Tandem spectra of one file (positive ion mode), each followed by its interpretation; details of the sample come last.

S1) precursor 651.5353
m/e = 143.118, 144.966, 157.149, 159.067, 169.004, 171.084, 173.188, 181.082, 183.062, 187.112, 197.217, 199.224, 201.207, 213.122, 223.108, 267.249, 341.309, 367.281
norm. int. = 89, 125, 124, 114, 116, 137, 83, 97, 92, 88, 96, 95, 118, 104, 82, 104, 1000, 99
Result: Ion formula C43H71O4+; adduct and structure open. This scan alone may not settle the call. Some main peaks are unassigned, so the spectrum may be mixed. RT = 21.0 min

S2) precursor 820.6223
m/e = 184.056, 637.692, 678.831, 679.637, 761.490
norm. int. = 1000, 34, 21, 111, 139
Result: Best ion formula, uncertain: C48H87NO7P+. Some main peaks are unassigned, so the spectrum may be mixed. RT = 20.5 min

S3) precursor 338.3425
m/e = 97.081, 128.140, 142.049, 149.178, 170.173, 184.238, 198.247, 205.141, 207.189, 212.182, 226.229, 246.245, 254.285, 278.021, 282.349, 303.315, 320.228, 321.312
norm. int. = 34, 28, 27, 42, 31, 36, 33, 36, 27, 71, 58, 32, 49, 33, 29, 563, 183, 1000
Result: Best ion formula, uncertain: C22H44NO+. RT = 14.7 min

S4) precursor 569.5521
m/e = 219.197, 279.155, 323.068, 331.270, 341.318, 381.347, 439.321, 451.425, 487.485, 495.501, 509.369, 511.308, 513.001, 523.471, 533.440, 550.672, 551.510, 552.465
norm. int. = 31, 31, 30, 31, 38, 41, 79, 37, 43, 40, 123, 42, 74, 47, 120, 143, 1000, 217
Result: Best ion formula, uncertain: C36H73O4+. Some main peaks are unassigned, so the spectrum may be mixed. RT = 24.9 min

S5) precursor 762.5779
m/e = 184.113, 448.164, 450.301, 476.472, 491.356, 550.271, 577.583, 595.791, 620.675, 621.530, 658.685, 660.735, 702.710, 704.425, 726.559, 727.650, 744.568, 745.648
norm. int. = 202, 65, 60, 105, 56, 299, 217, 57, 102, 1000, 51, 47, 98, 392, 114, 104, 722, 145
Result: Losses from the precursor: H2O to 744.568, 2 H2O to 726.559. Formula: undetermined. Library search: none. RT = 16.6 min

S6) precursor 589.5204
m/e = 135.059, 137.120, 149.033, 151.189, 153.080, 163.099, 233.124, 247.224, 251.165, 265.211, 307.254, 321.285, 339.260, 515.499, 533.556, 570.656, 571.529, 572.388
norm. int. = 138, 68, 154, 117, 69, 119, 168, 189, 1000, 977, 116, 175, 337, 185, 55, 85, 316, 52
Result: Ion formula C38H69O4+; adduct and structure open. This scan alone may not settle the call. Some main peaks are unassigned, so the spectrum may be mixed. RT = 20.5 min

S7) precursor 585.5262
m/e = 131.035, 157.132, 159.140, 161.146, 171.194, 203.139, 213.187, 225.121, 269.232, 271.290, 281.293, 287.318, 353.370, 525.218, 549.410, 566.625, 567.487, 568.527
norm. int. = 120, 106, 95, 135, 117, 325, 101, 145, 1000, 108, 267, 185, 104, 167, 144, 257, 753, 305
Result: Formula: undetermined. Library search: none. RT = 16.5 min

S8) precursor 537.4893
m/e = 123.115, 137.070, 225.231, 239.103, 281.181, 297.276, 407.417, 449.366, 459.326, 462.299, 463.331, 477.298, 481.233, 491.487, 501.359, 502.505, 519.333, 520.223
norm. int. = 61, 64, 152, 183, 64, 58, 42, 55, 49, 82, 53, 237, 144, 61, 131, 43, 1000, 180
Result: Ion formula C34H65O4+; adduct and structure open. This scan alone may not settle the call. Some main peaks are unassigned, so the spectrum may be mixed. RT = 28.1 min

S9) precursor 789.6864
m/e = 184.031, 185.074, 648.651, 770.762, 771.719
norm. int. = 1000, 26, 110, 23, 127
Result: Best ion formula, uncertain: C45H94N2O6P+. RT = 23.9 min

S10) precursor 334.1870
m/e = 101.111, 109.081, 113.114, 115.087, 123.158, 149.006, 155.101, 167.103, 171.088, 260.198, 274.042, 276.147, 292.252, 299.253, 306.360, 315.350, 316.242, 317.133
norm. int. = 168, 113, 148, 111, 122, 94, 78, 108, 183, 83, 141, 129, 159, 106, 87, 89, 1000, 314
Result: Small ions: 171.088 C6H11N4O2+, 115.087 C5H11N2O+. Formula: undetermined. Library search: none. RT = 13.6 min

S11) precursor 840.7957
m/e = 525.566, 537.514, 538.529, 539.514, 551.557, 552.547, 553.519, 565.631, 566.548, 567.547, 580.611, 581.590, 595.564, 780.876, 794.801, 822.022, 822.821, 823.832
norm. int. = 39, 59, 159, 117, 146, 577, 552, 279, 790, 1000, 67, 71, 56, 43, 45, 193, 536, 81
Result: Best ion formula, uncertain: C52H104NO6+. What was isolated is the M+2 isotope of that ion. RT = 28.4 min

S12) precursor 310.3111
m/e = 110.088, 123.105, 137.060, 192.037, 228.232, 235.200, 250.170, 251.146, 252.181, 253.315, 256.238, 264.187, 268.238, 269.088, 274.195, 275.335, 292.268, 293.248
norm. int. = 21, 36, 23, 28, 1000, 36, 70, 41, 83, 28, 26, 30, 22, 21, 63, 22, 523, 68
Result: Likely formula C20H39NO ([M+H]+, ion C20H40NO+). RT = 10.6 min.
Possible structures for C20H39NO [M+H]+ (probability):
  N-cyclohexyltetradecanamide, CCCCCCCCCCCCCC(=O)NC1CCCCC1 (0.20)
  something else (0.80)
Annotated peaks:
  228.232 C14H30NO+ (loss of C6H10)

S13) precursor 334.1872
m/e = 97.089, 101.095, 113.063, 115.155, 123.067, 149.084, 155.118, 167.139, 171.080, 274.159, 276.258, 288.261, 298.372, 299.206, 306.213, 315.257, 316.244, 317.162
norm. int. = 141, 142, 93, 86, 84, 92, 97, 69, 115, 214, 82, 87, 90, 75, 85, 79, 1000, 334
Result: Losses from the precursor: NH3 to 317.162. Small ions: 155.118 C8H15N2O+. Formula: undetermined. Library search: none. RT = 27.2 min

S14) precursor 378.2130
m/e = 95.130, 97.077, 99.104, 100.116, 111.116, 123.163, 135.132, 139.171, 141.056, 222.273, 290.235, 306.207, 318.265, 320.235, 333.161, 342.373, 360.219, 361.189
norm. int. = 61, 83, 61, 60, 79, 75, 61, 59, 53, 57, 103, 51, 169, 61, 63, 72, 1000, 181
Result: Small ions: 141.056 C7H9O3+, 97.077 C5H9N2+. Formula: undetermined. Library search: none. RT = 12.5 min

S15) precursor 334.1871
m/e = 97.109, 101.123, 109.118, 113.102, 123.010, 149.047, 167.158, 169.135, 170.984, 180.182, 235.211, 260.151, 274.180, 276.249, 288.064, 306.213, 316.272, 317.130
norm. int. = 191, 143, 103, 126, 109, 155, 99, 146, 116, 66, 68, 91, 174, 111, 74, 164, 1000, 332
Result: Small ions: 169.135 C9H17N2O+. Formula: undetermined. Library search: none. RT = 10.4 min

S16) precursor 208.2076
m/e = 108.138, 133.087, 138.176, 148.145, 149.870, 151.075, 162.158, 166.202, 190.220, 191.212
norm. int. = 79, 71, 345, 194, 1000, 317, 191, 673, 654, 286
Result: Best ion formula, uncertain: C14H26N+. This scan alone may not settle the call. Some main peaks are unassigned, so the spectrum may be mixed. RT = 24.1 min

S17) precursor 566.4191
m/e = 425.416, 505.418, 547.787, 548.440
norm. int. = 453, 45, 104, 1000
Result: Best ion formula, uncertain: C29H61NO7P+. Some main peaks are unassigned, so the spectrum may be mixed. RT = 16.7 min

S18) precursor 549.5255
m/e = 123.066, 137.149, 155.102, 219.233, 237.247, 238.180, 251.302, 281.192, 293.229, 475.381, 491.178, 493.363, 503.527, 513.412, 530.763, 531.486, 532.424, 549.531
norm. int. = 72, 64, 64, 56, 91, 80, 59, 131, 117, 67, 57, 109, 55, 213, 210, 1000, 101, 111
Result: Best ion formula, uncertain: C36H69O3+. This scan alone may not settle the call. Some main peaks are unassigned, so the spectrum may be mixed. RT = 24.0 min

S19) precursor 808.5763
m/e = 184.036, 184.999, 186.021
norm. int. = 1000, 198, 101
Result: Best ion formula, uncertain: C46H81NO8P+. What was isolated is the M+2 isotope of that ion. RT = 18.6 min

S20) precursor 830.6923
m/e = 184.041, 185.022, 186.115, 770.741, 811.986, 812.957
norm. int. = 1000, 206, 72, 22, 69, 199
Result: Tentatively the lipid PC O-40:2 (C48H94NO7P, [M+H]+). What was isolated is the M+2 isotope of that ion. RT = 24.1 min

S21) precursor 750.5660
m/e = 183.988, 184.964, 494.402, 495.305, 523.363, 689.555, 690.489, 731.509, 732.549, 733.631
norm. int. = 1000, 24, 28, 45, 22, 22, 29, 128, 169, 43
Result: Tentative formulas, best first: C40H81NO9P+ (56% of fragment height). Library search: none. RT = 14.2 min

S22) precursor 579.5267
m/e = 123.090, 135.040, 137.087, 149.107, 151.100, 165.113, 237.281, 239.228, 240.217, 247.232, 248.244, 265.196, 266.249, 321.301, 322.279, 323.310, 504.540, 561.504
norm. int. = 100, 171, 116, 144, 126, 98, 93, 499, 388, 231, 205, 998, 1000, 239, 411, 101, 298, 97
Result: Small ions: 149.107 C9H13N2+. Formula: undetermined. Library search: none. RT = 17.3 min

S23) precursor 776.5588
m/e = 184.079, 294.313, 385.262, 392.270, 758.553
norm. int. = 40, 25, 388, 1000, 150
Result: Best ion formula, uncertain: C45H79NO7P+. This scan alone may not settle the call. RT = 21.9 min.
Annotated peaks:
  758.553 C45H77NO6P+ (loss of H2O)

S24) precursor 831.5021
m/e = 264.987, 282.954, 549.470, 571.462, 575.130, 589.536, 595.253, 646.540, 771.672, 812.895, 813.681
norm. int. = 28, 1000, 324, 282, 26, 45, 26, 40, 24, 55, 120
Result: Best ion formula, uncertain: C41H77NaO13P+. This scan alone may not settle the call. RT = 15.0 min

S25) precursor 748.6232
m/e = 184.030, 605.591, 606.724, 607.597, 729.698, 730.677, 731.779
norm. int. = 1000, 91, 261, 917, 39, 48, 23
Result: Best ion formula, uncertain: C42H87NO7P+. Likely class: Glycerophospholipids. RT = 22.8 min.
Annotated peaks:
  184.030 C8H9O3P+•
  605.591 C40H77O3+

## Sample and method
Source: Homo sapiens
Mass spectrometer: LTQ Orbitrap Velos
Strain: HEK293T-ACE2
Material: cells
Time: 24 h
Treatment: mock infection
Project: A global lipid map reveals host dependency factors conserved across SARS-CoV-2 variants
